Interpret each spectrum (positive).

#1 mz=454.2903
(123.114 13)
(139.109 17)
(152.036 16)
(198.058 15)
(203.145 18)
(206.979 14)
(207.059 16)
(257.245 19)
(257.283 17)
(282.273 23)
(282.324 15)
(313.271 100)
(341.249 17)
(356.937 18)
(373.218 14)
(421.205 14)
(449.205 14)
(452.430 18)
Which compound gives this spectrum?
Composition C21H45NO7P+; not identified further. A better scan would help confirm this. Retention time: 396 s.

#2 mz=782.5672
(86.110 12)
(98.984 19) (H4O4P+)
(109.100 13) (C8H13+)
(120.969 19) (C2H2O4P+)
(146.981 24)
(147.989 12)
(159.096 15)
(184.074 100) (C5H15NO4P+)
(185.075 15)
(203.105 13) (C13H15O2+)
(247.247 13)
(339.196 13)
(426.322 12) (C24H44NO5+)
(573.621 13)
(640.510 12)
(662.599 12)
(723.492 17) (C41H72O8P+ (loss of C3H9N))
(782.560 17)
Identity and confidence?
Probably PC 36:4, C44H80NO8P, as [M+H]+. Retention time: 481 s.

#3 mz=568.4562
(102.093 11) (C5H12NO+)
(202.967 7)
(241.143 6) (C13H21O4+)
(244.156 7) (C12H22NO4+)
(282.206 6) (C16H28NO3+)
(311.297 34) (C20H39O2+)
(312.294 9)
(332.033 6)
(362.176 6)
(368.352 100) (C23H46NO2+)
(369.359 19)
(370.357 6)
(394.360 12)
(394.452 6)
(395.374 8)
(404.321 6)
(500.309 7)
(568.460 12) (precursor)
Best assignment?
Best ion formula, uncertain: C33H62NO6+. A better scan would help confirm this. Retention time: 513 s.

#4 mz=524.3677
(85.062 5)
(104.107 12) (C5H14NO+)
(116.073 6)
(125.001 6)
(126.062 6)
(155.012 6)
(173.017 6)
(184.074 100) (C5H15NO4P+)
(185.078 15)
(223.028 6)
(223.153 5)
(242.285 7) (C16H36N+)
(252.794 6)
(258.113 9)
(263.090 6)
(329.044 6)
(341.302 17)
(522.592 6)
Annotation?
Best ion formula, uncertain: C26H55NO7P+. Retention time: 437 s.

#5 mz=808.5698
(107.914 11)
(146.984 10) (C4H4O4P+)
(147.987 9) (C3H2NO6+)
(156.955 9)
(183.902 10)
(184.075 100)
(185.076 10)
(200.919 11)
(207.996 11)
(322.986 9)
(341.195 11) (C18H29O6+)
(397.217 9) (C28H29O2+)
(613.379 9)
(620.583 10)
(621.301 9)
(690.665 10)
(806.545 13)
(808.565 14) (precursor)
What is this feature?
Ion C42H83NO11P+, likely [M+H]+ of C42H82NO11P; structure open. Class: Glycerophospholipids. Retention time: 472 s.
Ranked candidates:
- CCCCCCCCCCCCCCCC(=O)OCC(COP(=O)([O-])OCC[N+](C)(C)C)OC(=O)CCCCCCCC1OOC(CCCCCCCC)O1 as [M+H]+: 0.44
- CCCCCCCCCCCCCCCC(=O)OCC(COP(=O)(O)OCC[N+](C)(C)C)OC(=O)CCCCCCCC1OOOC1CCCCCCCC as [M]+: 0.07
- none of these: 0.49

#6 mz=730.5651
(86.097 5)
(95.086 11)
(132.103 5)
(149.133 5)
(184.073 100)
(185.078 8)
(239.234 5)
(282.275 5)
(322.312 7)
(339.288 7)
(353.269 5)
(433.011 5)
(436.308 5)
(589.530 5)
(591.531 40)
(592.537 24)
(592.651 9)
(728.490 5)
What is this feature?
By mass alone: 149.133 C11H17+, 95.086 C7H11+, 86.097 C5H12N+. Retention time: 523 s.

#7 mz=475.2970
(119.086 6) (C9H11+)
(150.859 8)
(175.019 7)
(217.037 8)
(247.163 6)
(251.047 100) (C12H12O4P+)
(270.960 7)
(274.137 8)
(307.110 39) (C16H20O4P+ (loss of C12H24))
(308.114 11)
(363.096 8)
(363.176 45)
(364.174 16)
(378.243 8)
(420.235 6)
(421.340 7)
(473.118 8)
(473.322 7)
What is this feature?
Best ion formula, uncertain: C28H44O4P+. A better scan would help confirm this. Retention time: 491 s.
Ranked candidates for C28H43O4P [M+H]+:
- CC(C)(C)CC(C)(C)c1ccc(OP(=O)(O)Oc2ccc(C(C)(C)CC(C)(C)C)cc2)cc1: 0.24
- bis(4-tert-butylphenyl) 2-ethylhexyl phosphate, CCCCC(CC)COP(=O)(Oc1ccc(C(C)(C)C)cc1)Oc1ccc(C(C)(C)C)cc1: 0.14
- bis(4-octylphenyl) hydrogen phosphate, CCCCCCCCc1ccc(OP(=O)(O)Oc2ccc(CCCCCCCC)cc2)cc1: 0.06
- bis(2,4-ditert-butylphenyl) hydrogen phosphate, CC(C)(C)c1ccc(OP(=O)(O)Oc2ccc(C(C)(C)C)cc2C(C)(C)C)c(C(C)(C)C)c1: 0.04
- bis[4-(2-methylheptan-2-yl)phenyl] hydrogen phosphate, CCCCCC(C)(C)c1ccc(OP(=O)(O)Oc2ccc(C(C)(C)CCCCC)cc2)cc1: 0.03
- none of these: 0.49

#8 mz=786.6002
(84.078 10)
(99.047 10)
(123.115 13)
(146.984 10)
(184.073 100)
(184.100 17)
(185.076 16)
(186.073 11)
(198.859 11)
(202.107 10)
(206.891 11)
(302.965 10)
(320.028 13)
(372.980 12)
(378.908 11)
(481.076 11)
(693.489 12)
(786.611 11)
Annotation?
Best ion formula, uncertain: C44H85NO8P+. Retention time: 425 s.

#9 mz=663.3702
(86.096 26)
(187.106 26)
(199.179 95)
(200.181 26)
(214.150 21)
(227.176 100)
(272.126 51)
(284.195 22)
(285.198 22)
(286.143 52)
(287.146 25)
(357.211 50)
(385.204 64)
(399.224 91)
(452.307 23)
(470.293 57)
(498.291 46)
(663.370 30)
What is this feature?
By mass alone: 86.096 C5H12N+. Possible markers: 86.096 (leucine or isoleucine immonium). Retention time: 249 s.

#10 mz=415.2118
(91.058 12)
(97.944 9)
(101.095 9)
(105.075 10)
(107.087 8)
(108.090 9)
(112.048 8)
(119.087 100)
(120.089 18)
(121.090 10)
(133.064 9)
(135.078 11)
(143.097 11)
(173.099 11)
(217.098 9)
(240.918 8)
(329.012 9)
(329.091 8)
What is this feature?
Ion C24H31O6+, likely [M+H]+ of C24H30O6; structure open. Much of the strong signal is not assigned to this ion. Retention time: 365 s.

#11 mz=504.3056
(50.993 11)
(95.049 13) (C6H7O+)
(97.092 14)
(120.964 17)
(137.098 13)
(140.063 11)
(140.150 13)
(155.063 12)
(185.079 13) (C7H14NaO4+)
(195.002 26) (C3H9NaO6P+)
(319.214 13)
(341.306 66) (C21H41O3+ (loss of C2H7NNaO4P))
(342.310 20)
(381.294 17)
(443.251 17) (C21H41NaO6P+ (loss of C2H7NO))
(461.263 100) (C21H43NaO7P+ (loss of C2H5N))
(462.262 11) (C20H42NNaO7P+ (loss of C3H6))
(492.254 14)
What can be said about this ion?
Probably LPE 18:0, C23H48NO7P, as [M+Na]+. Retention time: 441 s.

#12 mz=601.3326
(95.087 9)
(155.013 29)
(156.015 10)
(164.008 8)
(164.936 11)
(184.865 8)
(185.087 9)
(187.134 10) (C10H19O3+)
(192.047 8)
(243.027 9) (C6H12O8P+)
(264.915 8)
(317.079 9)
(335.221 9)
(341.306 100) (C21H41O3+)
(342.307 17)
(342.363 9)
(343.311 13)
(525.180 9)
Which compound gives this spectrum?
Probably LPI 18:0, C27H53O12P, as [M+H]+. Retention time: 425 s.

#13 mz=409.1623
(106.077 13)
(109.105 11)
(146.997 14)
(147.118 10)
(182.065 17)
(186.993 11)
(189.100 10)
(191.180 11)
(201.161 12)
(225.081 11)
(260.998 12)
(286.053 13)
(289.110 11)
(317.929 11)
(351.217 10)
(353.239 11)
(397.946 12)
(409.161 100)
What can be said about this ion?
Best ion formula, uncertain: C22H26NaO6+. A better scan would help confirm this. Much of the strong signal is not assigned to this ion. Retention time: 335 s.

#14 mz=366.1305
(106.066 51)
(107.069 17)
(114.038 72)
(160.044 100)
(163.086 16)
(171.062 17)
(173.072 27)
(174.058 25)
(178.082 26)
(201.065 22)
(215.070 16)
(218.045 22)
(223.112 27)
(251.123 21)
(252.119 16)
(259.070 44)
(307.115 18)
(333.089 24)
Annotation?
By mass alone: 106.066 C7H8N+. Retention time: 267 s.

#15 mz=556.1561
(81.035 8)
(116.965 12)
(127.048 12)
(134.034 10)
(136.062 100) (C5H6N5+)
(137.069 18)
(152.058 12)
(155.078 9)
(164.985 11)
(195.156 8)
(216.086 8)
(225.077 10)
(235.082 11)
(247.069 11)
(251.182 9)
(332.080 13)
(407.918 10)
(509.178 10)
What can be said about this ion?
Best ion formula, uncertain: C20H27N7O10P+. Retention time: 161 s.
Ranked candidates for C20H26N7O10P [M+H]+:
- Cc1cn(C2CC(OP(=O)(O)OCC3OC(n4cnc5c(N)ncnc54)CC3O)C(CO)O2)c(=O)[nH]c1=O: 0.38
- Cc1cn(C2CC(CO)C(OP(=O)(O)OCC3OC(n4cnc5c(N)ncnc54)CC3O)O2)c(=O)[nH]c1=O: 0.05
- Cc1cn(C2CC(O)C(COP(=O)(O)OC3CC(n4cnc5c(N)ncnc54)OC3CO)O2)c(=O)[nH]c1=O: 0.03
- none of these: 0.54

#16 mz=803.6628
(96.922 9)
(107.086 11) (C8H11+)
(109.098 9)
(140.956 8)
(146.983 14)
(184.074 100)
(185.080 14)
(186.181 8)
(222.147 9) (C13H20NO2+)
(493.379 10) (C25H54N2O5P+)
(520.264 10)
(547.325 8)
(562.223 8)
(626.529 8) (C37H73NO4P+ (loss of C8H19NO3))
(660.591 8) (C42H78NO4+ (loss of C3H14NO3P))
(662.477 8)
(705.676 10)
(766.052 8)
Identity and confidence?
Best ion formula, uncertain: C45H92N2O7P+. Retention time: 495 s.

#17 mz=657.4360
(83.048 10) (C5H7O+)
(163.110 13)
(219.172 15)
(220.176 9)
(259.172 16)
(267.123 84) (C14H19O5+)
(268.125 8)
(269.129 10)
(323.185 100) (C18H27O5+)
(324.187 33)
(341.312 8)
(379.242 8)
(415.174 29) (C23H27O7+)
(433.187 28) (C23H29O8+)
(471.242 22)
(489.245 10) (C27H37O8+ (loss of C12H24))
(527.298 10) (C31H43O7+ (loss of C8H18O))
(528.306 8)
What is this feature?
Tentatively CC(C)(C)c1cc(CCC(=O)OCC(CO)(CO)COC(=O)CCc2cc(C(C)(C)C)c(O)c(C(C)(C)C)c2)cc(C(C)(C)C)c1O (C39H60O8, [M+H]+). Class: Benzene and substituted derivatives. Retention time: 511 s.
Ranked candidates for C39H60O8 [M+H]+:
- CC(C)(C)c1cc(CCC(=O)OCC(CO)(CO)COC(=O)CCc2cc(C(C)(C)C)c(O)c(C(C)(C)C)c2)cc(C(C)(C)C)c1O: 0.61
- CC(C)(C)c1cc(CCC(=O)OCC(C)(COC(=O)CCc2cc(C(C)(C)C)c(O)c(C(C)(C)C)c2)C(O)O)cc(C(C)(C)C)c1O: 0.07
- none of these: 0.32

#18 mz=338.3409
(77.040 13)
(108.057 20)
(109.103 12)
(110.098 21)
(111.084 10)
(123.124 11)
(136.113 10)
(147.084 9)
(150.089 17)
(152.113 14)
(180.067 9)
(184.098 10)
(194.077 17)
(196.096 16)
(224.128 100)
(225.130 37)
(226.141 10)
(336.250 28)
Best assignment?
By mass alone: 136.113 C9H14N+, 77.040 C6H5+. Retention time: 501 s.

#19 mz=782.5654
(86.099 5)
(87.044 7) (C4H7O2+)
(106.968 5)
(146.984 9) (C4H4O4P+)
(151.147 6)
(181.778 7)
(184.073 100)
(185.076 5)
(309.301 7)
(473.294 5)
(543.486 5)
(597.478 7)
(599.506 14)
(600.507 6)
(705.560 6)
(723.491 10) (C39H73NaO8P+ (loss of C3H9N))
(770.239 5)
(782.573 21) (precursor)
Best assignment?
Best ion formula, uncertain: C42H82NNaO8P+. Retention time: 517 s.

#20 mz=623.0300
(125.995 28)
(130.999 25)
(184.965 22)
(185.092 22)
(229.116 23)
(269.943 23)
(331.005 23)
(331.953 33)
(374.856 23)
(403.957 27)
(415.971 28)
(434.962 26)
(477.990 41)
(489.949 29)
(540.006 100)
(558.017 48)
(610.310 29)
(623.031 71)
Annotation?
Unknown. Retention time: 211 s.

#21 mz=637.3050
(147.117 16) (C11H15+)
(221.034 11)
(239.044 12)
(287.999 12)
(295.105 13)
(337.025 56)
(338.031 11)
(354.219 12) (C21H28N3O2+)
(393.085 74)
(394.080 19) (C9H17N5NaO11+)
(469.122 14)
(495.403 13)
(525.177 58) (C15H30N6NaO13+ (loss of C8H16))
(526.184 35)
(581.243 100) (C19H38N6NaO13+ (loss of C4H8))
(582.243 51)
(583.246 15)
(637.305 17) (precursor)
Best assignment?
Best ion formula, uncertain: C23H46N6NaO13+. Retention time: 519 s.

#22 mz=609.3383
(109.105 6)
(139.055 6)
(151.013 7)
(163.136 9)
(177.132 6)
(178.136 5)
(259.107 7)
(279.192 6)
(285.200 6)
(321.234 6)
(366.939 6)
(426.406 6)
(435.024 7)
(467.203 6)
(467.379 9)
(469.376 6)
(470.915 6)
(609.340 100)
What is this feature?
Best ion formula, uncertain: C34H50NaO8+. Another ion of the same compound would help confirm this. Retention time: 470 s.

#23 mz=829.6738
(112.081 13)
(177.110 12)
(184.074 100) (C5H15NO4P+)
(185.073 18)
(228.199 11)
(264.265 12)
(360.981 10)
(376.717 9)
(395.409 9)
(411.313 9)
(520.245 9)
(648.618 9)
(666.479 9)
(687.623 10)
(689.644 11)
(691.642 9)
(784.427 11)
(792.565 14)
Which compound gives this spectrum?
Best ion formula, uncertain: C47H94N2O7P+. A better scan would help confirm this. Retention time: 489 s.

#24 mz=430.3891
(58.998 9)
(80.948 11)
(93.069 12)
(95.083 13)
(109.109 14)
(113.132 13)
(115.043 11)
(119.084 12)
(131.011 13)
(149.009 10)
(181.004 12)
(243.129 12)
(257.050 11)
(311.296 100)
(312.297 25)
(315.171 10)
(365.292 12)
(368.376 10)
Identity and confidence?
Best ion formula, uncertain: C25H52NO4+. Retention time: 485 s.

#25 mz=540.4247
(102.090 19)
(123.117 14) (C9H15+)
(141.163 12) (C10H21+)
(151.179 14)
(224.157 11)
(237.012 11)
(264.261 11)
(282.280 12) (C18H36NO+)
(283.263 52) (C18H35O2+)
(284.270 17)
(313.205 22)
(324.932 13)
(340.320 100) (C21H42NO2+)
(340.376 12)
(341.325 23)
(366.334 22) (C23H44NO2+ (loss of C8H14O4))
(383.032 13)
(540.424 14) (precursor)
What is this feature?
Best ion formula, uncertain: C31H58NO6+. Retention time: 473 s.

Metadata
Study organism: Homo sapiens
Instrument: maXis
Preparation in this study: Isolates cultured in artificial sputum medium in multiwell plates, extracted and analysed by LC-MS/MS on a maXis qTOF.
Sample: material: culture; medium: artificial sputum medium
Data set: CF Strains ASM Media
Keywords: Cystic Fibrosis, isolates, pathogen
Accession: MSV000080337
